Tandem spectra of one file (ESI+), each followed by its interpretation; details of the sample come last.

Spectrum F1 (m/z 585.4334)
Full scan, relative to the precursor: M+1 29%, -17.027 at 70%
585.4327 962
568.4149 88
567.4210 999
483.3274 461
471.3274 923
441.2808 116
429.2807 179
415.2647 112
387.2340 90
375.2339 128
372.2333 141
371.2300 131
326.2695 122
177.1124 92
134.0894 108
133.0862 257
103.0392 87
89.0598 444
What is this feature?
Mass differences fit H2O to 567.4210. Small ions: 103.0392 C4H7O3+, 89.0598 C4H9O2+. Commonly read as 89.0598 (polyethylene glycol unit), though other structures fit. It comes off at 436 s. Energy setting: 35.

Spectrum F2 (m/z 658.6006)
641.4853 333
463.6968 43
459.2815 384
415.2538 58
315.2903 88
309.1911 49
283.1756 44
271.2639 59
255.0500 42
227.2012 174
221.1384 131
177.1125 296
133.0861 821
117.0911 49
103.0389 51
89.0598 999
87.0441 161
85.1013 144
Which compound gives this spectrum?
Small ions: 103.0389 C4H7O3+, 89.0598 C4H9O2+, 87.0441 C4H7O2+, 85.1013 C6H13+. Commonly read as 89.0598 (polyethylene glycol unit), though other structures fit. The spectrum may be mixed. It comes off at 436 s. Energy setting: 35.

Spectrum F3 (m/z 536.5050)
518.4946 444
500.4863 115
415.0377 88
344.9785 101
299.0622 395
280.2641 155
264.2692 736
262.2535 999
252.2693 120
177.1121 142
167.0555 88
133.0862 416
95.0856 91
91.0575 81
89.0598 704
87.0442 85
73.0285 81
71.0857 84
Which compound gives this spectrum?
Tentatively the lipid Cer 34:2;O2 (C34H65NO3, [M+H]+). The spectrum may be mixed. It comes off at 436 s. Energy setting: 35.
Peaks:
- 71.0857 = C5H11+
- 73.0285 = C3H5O2+
- 87.0442 = C4H7O2+
- 95.0856 = C7H11+
- 252.2693 = C17H34N+
- 262.2535 = C18H32N+
- 264.2692 = C18H34N+
- 280.2641 = C18H34NO+
- 518.4946 = C34H64NO2+

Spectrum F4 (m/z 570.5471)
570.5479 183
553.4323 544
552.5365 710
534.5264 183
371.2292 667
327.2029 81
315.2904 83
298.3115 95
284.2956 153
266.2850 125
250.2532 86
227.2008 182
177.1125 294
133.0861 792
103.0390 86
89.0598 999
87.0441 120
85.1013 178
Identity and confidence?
Tentatively the lipid Cer 35:0;O3 (C35H71NO4, [M+H]+). The spectrum may be mixed. It comes off at 437 s. Energy setting: 35.
Peaks:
- 85.1013 = C6H13+
- 87.0441 = C4H7O2+
- 103.0390 = C4H7O3+
- 227.2008 = C14H27O2+
- 250.2532 = C17H32N+
- 266.2850 = C18H36N+
- 284.2956 = C18H38NO+
- 298.3115 = C19H40NO+
- 315.2904 = C19H39O3+
- 534.5264 = C35H68NO2+
- 552.5365 = C35H70NO3+
- 570.5479 = C35H72NO4+ (precursor)

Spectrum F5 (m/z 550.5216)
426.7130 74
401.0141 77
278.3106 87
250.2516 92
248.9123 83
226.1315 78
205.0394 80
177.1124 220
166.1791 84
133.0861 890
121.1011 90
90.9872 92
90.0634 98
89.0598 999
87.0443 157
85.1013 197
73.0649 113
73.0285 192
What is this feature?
Small ions: 121.1011 C9H13+, 89.0598 C4H9O2+, 87.0443 C4H7O2+, 85.1013 C6H13+, 73.0649 C4H9O+, 73.0285 C3H5O2+. Commonly read as 89.0598 (polyethylene glycol unit), though other structures fit. It comes off at 437 s. Energy setting: 35.

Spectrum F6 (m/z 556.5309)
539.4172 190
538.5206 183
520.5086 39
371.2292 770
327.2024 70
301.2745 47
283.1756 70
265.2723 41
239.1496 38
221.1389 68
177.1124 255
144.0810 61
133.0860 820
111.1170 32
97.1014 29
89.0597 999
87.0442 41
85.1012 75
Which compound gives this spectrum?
Best ion formula, uncertain: C34H70NO4+. The spectrum may be mixed. It comes off at 438 s. Energy setting: 35.
Peaks:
- 85.1012 = C6H13+
- 87.0442 = C4H7O2+
- 301.2745 = C18H37O3+
- 538.5206 = C34H68NO3+

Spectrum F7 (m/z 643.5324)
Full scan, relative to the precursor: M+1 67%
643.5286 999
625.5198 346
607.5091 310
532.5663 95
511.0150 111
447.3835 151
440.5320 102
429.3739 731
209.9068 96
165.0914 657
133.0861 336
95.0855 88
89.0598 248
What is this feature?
Likely formula C41H70O5 ([M+H]+, ion C41H71O5+). It comes off at 438 s. Energy setting: 35.
Peaks:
- 95.0855 = C7H11+
- 165.0914 = C10H13O2+
- 429.3739 = C29H49O2+
- 447.3835 = C29H51O3+
- 607.5091 = C41H67O3+
- 625.5198 = C41H69O4+
- 643.5286 = C41H71O5+ (precursor)

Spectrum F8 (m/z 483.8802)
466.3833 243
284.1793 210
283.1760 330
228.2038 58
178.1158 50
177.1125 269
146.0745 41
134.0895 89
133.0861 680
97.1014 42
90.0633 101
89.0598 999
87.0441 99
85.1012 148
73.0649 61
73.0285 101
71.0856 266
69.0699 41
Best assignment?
Small ions: 89.0598 C4H9O2+, 87.0441 C4H7O2+, 85.1012 C6H13+, 73.0649 C4H9O+, 73.0285 C3H5O2+, 71.0856 C5H11+. Commonly read as 89.0598 (polyethylene glycol unit), though other structures fit. The spectrum may be mixed. It comes off at 438 s. Energy setting: 35.

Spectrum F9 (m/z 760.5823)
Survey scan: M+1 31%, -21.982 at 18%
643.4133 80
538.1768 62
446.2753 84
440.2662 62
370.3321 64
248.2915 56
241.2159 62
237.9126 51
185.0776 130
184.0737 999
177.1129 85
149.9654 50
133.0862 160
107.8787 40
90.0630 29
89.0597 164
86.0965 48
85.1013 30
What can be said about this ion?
Small ions: 89.0597 C4H9O2+. Commonly read as 89.0597 (polyethylene glycol unit), though other structures fit. It comes off at 439 s. Energy setting: 35.

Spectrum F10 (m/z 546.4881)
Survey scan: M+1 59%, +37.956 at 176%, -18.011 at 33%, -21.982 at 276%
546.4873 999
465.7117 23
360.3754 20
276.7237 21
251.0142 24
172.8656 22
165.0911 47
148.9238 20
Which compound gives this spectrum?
The ion is C33H65NNaO3+. This ion alone may not settle the call. It comes off at 439 s. Energy setting: 35.

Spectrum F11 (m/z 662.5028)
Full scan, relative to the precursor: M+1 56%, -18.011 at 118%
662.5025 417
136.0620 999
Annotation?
Best ion formula, uncertain: C40H64N5O3+. A better scan would help confirm this. It comes off at 439 s. Energy setting: 35.
Peaks:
- 136.0620 = C5H6N5+
- 662.5025 = C40H64N5O3+ (precursor)

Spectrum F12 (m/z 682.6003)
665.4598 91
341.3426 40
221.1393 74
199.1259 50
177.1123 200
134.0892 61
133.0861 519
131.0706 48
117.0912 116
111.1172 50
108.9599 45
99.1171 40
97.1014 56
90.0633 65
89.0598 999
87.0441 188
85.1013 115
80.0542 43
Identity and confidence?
Best ion formula, uncertain: C41H80NO6+. The spectrum may be mixed. It comes off at 440 s. Energy setting: 35.
Peaks:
- 85.1013 = C6H13+
- 87.0441 = C4H7O2+
- 97.1014 = C7H13+
- 111.1172 = C8H15+
- 117.0912 = C6H13O2+
- 131.0706 = C6H11O3+
- 341.3426 = C22H45O2+

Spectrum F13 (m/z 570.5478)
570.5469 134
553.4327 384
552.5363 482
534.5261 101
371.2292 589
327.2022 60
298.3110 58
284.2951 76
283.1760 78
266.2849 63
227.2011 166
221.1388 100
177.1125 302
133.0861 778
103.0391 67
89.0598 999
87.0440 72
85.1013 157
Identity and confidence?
Tentatively the lipid Cer 35:0;O3 (C35H71NO4, [M+H]+). The spectrum may be mixed. It comes off at 440 s. Energy setting: 35.
Peaks:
- 85.1013 = C6H13+
- 87.0440 = C4H7O2+
- 103.0391 = C4H7O3+
- 227.2011 = C14H27O2+
- 266.2849 = C18H36N+
- 284.2951 = C18H38NO+
- 298.3110 = C19H40NO+
- 534.5261 = C35H68NO2+
- 552.5363 = C35H70NO3+
- 570.5469 = C35H72NO4+ (precursor)

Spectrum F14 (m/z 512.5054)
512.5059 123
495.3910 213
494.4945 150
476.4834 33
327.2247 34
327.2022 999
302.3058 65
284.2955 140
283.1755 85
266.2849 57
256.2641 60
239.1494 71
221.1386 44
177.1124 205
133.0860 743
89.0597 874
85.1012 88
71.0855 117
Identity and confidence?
The ion is C32H66NO3+. Likely class: Sphingolipids. The spectrum may be mixed. It comes off at 441 s. Energy setting: 35.
Peaks:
- 71.0855 = C5H11+
- 85.1012 = C6H13+
- 256.2641 = C16H34NO+
- 266.2849 = C18H36N+
- 284.2955 = C18H38NO+
- 302.3058 = C18H40NO2+
- 494.4945 = C32H64NO2+
- 512.5059 = C32H66NO3+ (precursor)

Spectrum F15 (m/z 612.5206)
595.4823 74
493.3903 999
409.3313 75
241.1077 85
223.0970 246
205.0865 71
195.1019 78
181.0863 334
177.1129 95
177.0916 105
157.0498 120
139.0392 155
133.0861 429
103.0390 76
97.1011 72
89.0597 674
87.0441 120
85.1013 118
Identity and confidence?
Small ions: 157.0498 C7H9O4+, 139.0392 C7H7O3+, 103.0390 C4H7O3+, 97.1011 C7H13+, 89.0597 C4H9O2+, 87.0441 C4H7O2+, 85.1013 C6H13+. Commonly read as 89.0597 (polyethylene glycol unit), though other structures fit. The spectrum may be mixed. It comes off at 441 s. Energy setting: 35.

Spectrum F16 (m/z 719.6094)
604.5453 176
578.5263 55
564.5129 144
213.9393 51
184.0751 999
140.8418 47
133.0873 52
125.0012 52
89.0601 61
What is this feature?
Likely formula C40H83N2O6P ([M+H]+, ion C40H84N2O6P+). A better scan would help confirm this. It comes off at 441 s. Energy setting: 35.
Peaks:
- 184.0751 = C12H10NO+
- 564.5129 = C32H71NO4P+
- 578.5263 = C33H73NO4P+
- 604.5453 = C35H75NO4P+

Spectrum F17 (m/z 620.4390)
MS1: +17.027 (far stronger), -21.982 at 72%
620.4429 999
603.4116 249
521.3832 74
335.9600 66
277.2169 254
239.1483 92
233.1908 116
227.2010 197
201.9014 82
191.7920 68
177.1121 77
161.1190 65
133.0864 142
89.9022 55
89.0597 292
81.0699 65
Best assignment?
Mass differences fit NH3 to 603.4116. Small ions: 89.0597 C4H9O2+, 81.0699 C6H9+. Commonly read as 89.0597 (polyethylene glycol unit), though other structures fit. It comes off at 442 s. Energy setting: 35.

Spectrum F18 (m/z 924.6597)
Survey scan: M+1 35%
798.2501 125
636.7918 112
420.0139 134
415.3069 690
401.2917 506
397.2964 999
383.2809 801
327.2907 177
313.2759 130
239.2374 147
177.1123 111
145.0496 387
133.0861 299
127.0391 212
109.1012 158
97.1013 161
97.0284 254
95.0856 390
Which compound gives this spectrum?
Likely formula C48H90O15 ([M+NH4]+, ion C48H94NO15+). It comes off at 443 s. Energy setting: 35.
Peaks:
- 95.0856 = C7H11+
- 97.0284 = C5H5O2+
- 97.1013 = C7H13+
- 109.1012 = C8H13+
- 127.0391 = C6H7O3+
- 145.0496 = C6H9O4+
- 177.1123 = C8H17O4+
- 239.2374 = C16H31O+
- 313.2759 = C22H35N+•
- 327.2907 = C20H39O3+
- 383.2809 = C22H39O5+
- 397.2964 = C23H41O5+
- 401.2917 = C22H41O6+
- 415.3069 = C23H43O6+
Candidates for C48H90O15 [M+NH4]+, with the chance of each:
- CCCCCCCCCCCCCCCCC(=O)OCC1OC(OCC(O)COC(=O)CCCCCCCCCCCCCCC)C(O)C(OC2OC(CO)C(O)C(O)C2O)C1O: 25%
- something else: 75%

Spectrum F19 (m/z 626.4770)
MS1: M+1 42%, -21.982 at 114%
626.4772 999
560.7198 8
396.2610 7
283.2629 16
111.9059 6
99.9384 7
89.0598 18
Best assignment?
Likely formula C37H65NO5 ([M+Na]+, ion C37H65NNaO5+). This ion alone may not settle the call. It comes off at 443 s. Energy setting: 35.
Peaks:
- 283.2629 = C18H35O2+
- 626.4772 = C37H65NNaO5+ (precursor)

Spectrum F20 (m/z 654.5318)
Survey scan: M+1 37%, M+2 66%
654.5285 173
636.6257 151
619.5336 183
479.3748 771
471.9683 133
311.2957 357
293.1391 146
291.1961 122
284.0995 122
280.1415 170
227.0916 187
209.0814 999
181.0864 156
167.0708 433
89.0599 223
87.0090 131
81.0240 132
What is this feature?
Small ions: 167.0708 C9H11O3+, 89.0599 C4H9O2+. Commonly read as 89.0599 (polyethylene glycol unit), though other structures fit. It comes off at 443 s. Energy setting: 35.

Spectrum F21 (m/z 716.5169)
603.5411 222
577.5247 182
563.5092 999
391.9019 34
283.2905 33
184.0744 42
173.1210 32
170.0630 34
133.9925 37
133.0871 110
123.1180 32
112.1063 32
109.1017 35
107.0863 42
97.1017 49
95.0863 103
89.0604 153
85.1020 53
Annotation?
Best ion formula, uncertain: C35H74NO13+. The call may need more than this one scan. The spectrum may be mixed. It comes off at 443 s. Energy setting: 35.

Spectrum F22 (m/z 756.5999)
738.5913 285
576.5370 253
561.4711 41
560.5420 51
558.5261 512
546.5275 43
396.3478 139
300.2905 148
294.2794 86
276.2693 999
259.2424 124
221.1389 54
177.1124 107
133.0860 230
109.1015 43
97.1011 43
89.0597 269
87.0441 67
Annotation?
Likely formula C43H81NO9 ([M+H]+, ion C43H82NO9+). Likely class: Sphingolipids. The spectrum may be mixed. It comes off at 443 s. Energy setting: 35.
Peaks:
- 87.0441 = C4H7O2+
- 97.1011 = C7H13+
- 109.1015 = C8H13+
- 259.2424 = C19H31+
- 276.2693 = C19H34N+
- 294.2794 = C19H36NO+
- 300.2905 = C18H38NO2+
- 396.3478 = C24H46NO3+
- 558.5261 = C37H68NO2+
- 560.5420 = C37H70NO2+
- 561.4711 = C32H65O7+
- 576.5370 = C37H70NO3+
- 738.5913 = C43H80NO8+

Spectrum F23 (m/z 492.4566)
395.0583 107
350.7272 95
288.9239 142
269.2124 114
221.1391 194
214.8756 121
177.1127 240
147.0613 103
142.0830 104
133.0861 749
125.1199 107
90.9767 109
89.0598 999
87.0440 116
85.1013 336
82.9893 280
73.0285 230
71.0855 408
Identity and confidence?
Small ions: 89.0598 C4H9O2+, 87.0440 C4H7O2+, 85.1013 C6H13+, 73.0285 C3H5O2+, 71.0855 C5H11+. Commonly read as 89.0598 (polyethylene glycol unit), though other structures fit. The spectrum may be mixed. It comes off at 444 s. Energy setting: 35.

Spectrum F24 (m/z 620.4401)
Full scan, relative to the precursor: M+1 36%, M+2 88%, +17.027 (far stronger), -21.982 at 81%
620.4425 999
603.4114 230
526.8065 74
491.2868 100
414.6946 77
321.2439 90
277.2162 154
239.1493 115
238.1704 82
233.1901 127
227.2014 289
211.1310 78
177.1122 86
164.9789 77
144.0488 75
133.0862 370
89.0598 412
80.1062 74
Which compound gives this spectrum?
Mass differences fit NH3 to 603.4114. Small ions: 89.0598 C4H9O2+. Commonly read as 89.0598 (polyethylene glycol unit), though other structures fit. It comes off at 445 s. Energy setting: 35.

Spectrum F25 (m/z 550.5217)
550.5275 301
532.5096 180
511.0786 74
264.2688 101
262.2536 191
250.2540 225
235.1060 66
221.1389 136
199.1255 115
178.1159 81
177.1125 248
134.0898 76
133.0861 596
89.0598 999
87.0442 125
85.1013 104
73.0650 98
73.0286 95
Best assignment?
Tentatively the lipid Cer 35:2;O2 (C35H67NO3, [M+H]+). The spectrum may be mixed. It comes off at 446 s. Energy setting: 35.
Peaks:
- 73.0286 = C3H5O2+
- 73.0650 = C4H9O+
- 85.1013 = C6H13+
- 87.0442 = C4H7O2+
- 250.2540 = C17H32N+
- 262.2536 = C18H32N+
- 264.2688 = C18H34N+
- 532.5096 = C35H66NO2+

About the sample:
Species: Homo sapiens
Acquired on: Obitrap ID-X Tribrid
Sample metadata: time: 219 days post-mortem; clinical group: deceased body donor; decomposition stage: Skeletonised; material: tibial bone; method: reversed-phase C18, positive ESI, lipidomics
Project: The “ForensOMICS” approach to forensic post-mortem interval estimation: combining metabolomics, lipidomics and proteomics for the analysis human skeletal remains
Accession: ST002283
